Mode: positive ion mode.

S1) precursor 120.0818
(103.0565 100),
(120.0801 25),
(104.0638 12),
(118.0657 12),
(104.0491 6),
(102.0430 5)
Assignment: Losses from the precursor: NH3 to 103.0565. Small ions: 118.0657 C8H8N+. Formula: undetermined. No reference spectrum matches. Elutes at 0.5 min.

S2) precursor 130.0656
(130.0653 100) <precursor>,
(103.0547 13) <C8H7+>,
(104.0606 2)
Assignment: Tentative composition C9H8N+. This scan alone may not settle the call. Confidence 0.71. Elutes at 0.8 min.

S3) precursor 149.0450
(133.0129 100) <C5H9S2+>,
(149.0442 16) <precursor>,
(115.0049 14),
(122.9890 14),
(116.9422 13),
(137.0145 12),
(110.9784 12),
(132.9624 12),
(132.9830 11),
(107.0526 10),
(119.0000 9)
Assignment: Tentative composition C6H13S2+. This scan alone may not settle the call. Confidence 0.80. Elutes at 3.1 min.

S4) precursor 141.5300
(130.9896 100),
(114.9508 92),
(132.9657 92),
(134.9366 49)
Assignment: Reads as inorganic or metal-containing ion. This scan alone may not settle the call. Confidence 0.69. Elutes at 3.1 min.

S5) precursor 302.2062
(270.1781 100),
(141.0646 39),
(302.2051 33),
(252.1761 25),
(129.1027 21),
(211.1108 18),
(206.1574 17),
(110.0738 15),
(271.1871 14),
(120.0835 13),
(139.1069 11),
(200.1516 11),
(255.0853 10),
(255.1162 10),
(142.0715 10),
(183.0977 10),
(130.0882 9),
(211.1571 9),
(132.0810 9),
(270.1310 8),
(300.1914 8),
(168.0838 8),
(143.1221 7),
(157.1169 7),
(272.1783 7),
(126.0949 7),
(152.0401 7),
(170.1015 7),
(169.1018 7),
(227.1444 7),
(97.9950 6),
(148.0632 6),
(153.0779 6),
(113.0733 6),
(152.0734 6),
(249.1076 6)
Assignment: Formula: undetermined. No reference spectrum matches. Elutes at 3.2 min.

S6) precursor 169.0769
(169.0767 100) <precursor>,
(115.0554 17) <C9H7+>,
(142.0638 3) <C10H8N+>,
(116.0556 2),
(141.0553 1),
(143.0675 1),
(150.0997 1),
(167.0586 1)
Assignment: [M+H]+ of C11H8N2; best candidate, uncertain: Norharman, c1ccc2c(c1)[nH]c1cnccc12. Confidence 0.53. Elutes at 3.3 min.
Structure candidates for C11H8N2 [M+H]+, most likely first: Norharman, c1ccc2c(c1)[nH]c1cnccc12 (0.53) | 5-Carboline, c1ccc2c(c1)[nH]c1ccncc12 (0.04) | other (0.43)

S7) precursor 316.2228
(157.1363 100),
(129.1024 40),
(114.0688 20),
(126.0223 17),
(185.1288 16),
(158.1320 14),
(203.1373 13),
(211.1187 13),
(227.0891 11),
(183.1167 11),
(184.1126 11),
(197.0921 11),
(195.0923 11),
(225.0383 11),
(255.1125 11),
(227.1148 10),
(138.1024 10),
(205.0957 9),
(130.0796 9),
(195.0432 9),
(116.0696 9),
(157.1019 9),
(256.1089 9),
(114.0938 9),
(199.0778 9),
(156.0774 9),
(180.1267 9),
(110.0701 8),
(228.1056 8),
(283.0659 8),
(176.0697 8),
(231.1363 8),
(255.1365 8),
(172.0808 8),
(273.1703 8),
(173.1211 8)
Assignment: Small ions: 116.0696 C5H10NO2+. Formula: undetermined. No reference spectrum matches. Elutes at 3.4 min.

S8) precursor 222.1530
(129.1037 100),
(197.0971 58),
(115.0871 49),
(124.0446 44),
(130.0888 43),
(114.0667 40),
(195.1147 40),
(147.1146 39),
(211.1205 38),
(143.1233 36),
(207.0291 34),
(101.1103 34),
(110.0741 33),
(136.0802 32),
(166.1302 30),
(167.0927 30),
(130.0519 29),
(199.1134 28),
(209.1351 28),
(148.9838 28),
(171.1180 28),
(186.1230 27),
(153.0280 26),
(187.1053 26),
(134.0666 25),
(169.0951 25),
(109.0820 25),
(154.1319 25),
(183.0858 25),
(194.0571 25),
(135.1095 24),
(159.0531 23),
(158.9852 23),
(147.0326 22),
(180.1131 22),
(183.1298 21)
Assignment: Formula: undetermined. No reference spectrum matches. Elutes at 3.5 min.

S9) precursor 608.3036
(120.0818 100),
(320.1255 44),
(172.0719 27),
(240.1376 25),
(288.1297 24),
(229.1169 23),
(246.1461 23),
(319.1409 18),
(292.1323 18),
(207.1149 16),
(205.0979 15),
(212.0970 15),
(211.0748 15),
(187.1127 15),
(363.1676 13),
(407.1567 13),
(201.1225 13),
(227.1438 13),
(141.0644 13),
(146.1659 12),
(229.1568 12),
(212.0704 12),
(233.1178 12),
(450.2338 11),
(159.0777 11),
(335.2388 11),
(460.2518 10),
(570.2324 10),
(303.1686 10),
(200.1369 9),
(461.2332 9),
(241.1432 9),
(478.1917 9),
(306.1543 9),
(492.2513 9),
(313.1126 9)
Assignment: Small ions: 146.1659 C7H20N3+, 120.0818 C8H10N+. Formula: undetermined. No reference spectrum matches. Elutes at 3.5 min.

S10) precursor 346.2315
(187.1441 100) <C9H19N2O2+>,
(142.1231 17) <C8H16NO+>,
(143.1200 13),
(188.1465 13),
(101.0701 9) <C4H9N2O+>,
(129.1060 8),
(126.1283 5) <C8H16N+>,
(160.1799 4) <C8H22N3+>,
(199.1831 4),
(95.0617 4) <C5H7N2+>,
(158.0796 4),
(110.0657 4),
(215.1322 4),
(213.0915 4),
(195.1140 4),
(245.1913 4),
(165.0978 3),
(185.0724 3),
(187.0847 3),
(157.1129 3),
(227.1416 3),
(301.0858 3),
(120.0851 3),
(202.0825 3),
(153.0697 3),
(166.0606 2),
(173.1295 2),
(127.0935 2),
(164.0925 2),
(225.0923 2),
(245.1572 2),
(132.1032 2),
(139.0945 2),
(185.0998 2),
(126.0916 2),
(103.0641 2)
Assignment: Tentative composition C16H32N3O5+. Another ion of the same compound would help confirm this. Confidence 0.60. Elutes at 3.5 min.

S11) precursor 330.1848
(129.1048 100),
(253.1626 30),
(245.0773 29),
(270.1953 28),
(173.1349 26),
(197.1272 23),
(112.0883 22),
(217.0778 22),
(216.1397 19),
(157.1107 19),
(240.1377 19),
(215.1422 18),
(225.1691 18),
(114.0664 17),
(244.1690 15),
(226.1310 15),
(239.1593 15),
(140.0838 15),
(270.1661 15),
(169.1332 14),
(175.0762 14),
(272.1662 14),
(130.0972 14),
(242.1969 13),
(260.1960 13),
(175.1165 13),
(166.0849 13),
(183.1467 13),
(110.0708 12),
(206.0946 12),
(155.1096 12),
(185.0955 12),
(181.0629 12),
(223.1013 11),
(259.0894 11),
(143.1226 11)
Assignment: Losses from the precursor: C2H4O2 to 270.1661. Formula: undetermined. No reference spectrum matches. Elutes at 3.6 min.

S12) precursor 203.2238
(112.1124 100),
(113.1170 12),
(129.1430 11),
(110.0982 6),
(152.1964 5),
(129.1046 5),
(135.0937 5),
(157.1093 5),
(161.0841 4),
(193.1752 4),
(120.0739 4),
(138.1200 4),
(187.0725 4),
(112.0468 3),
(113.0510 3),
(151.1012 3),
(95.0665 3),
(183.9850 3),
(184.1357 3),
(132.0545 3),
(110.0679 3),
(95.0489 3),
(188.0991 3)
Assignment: Tentative composition C10H27N4+. Some main peaks are unassigned, so the spectrum may be mixed. Elutes at 3.7 min.

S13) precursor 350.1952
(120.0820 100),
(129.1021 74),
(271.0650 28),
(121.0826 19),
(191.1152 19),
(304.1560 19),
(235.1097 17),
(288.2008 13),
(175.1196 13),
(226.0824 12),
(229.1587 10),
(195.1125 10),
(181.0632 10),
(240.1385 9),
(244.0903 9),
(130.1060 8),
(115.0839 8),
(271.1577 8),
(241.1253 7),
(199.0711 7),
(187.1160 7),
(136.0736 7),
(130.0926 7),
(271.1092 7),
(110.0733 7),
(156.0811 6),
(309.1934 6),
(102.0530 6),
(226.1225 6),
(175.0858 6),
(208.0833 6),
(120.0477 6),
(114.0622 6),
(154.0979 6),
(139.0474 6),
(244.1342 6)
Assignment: Losses from the precursor: C2H6O to 304.1560. Small ions: 156.0811 C11H10N+, 120.0820 C8H10N+. Formula: undetermined. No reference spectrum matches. Elutes at 3.7 min.

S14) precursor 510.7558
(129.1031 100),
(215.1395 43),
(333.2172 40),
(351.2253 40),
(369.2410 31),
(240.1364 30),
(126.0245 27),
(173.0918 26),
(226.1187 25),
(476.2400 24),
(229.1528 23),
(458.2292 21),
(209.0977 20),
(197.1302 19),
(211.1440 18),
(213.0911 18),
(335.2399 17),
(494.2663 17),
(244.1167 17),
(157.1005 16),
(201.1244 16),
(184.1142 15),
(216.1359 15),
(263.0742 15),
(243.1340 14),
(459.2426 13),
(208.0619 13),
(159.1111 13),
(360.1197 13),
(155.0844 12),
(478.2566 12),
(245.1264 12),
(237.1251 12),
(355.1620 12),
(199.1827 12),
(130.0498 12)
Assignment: Small ions: 130.0498 C5H8NO3+, 129.1031 C6H13N2O+. Formula: undetermined. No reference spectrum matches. Elutes at 3.7 min.

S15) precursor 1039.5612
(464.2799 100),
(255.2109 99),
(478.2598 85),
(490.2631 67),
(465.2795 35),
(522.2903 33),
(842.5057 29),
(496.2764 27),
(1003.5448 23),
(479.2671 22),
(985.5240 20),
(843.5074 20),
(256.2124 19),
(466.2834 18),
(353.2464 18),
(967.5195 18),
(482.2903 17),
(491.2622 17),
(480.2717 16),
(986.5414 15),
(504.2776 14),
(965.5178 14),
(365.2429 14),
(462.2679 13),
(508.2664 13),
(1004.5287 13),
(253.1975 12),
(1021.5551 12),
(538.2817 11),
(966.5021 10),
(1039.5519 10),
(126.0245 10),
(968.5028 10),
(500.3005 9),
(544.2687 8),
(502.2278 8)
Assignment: Losses from the precursor: H2O to 1021.5551, H2O + NH3 to 1004.5287, 2 H2O to 1003.5448. Formula: undetermined. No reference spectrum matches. Elutes at 4.7 min.

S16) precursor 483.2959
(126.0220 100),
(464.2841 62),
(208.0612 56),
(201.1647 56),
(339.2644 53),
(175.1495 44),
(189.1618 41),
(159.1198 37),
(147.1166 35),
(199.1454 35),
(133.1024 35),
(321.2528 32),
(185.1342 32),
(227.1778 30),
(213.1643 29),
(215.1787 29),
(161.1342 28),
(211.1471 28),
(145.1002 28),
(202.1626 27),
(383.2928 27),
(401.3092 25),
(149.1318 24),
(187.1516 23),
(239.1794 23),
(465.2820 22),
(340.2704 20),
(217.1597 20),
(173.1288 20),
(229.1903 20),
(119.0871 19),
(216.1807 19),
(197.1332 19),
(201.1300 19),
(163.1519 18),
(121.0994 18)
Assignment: Small ions: 133.1024 C10H13+. Candidate ion formulas, none certain: C24H43N4O4S+ (score 0.09, explains 91%); C30H40N2NaO2+ (score 0.09, explains 87%). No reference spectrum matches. Elutes at 4.8 min.

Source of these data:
Source given for the study: animalia
Mass spectrometer: maXis
Preparation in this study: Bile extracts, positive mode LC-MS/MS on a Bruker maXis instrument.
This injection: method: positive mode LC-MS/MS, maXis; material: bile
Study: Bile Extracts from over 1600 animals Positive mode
Keywords: Bile Acids, Animals, Bile Salts
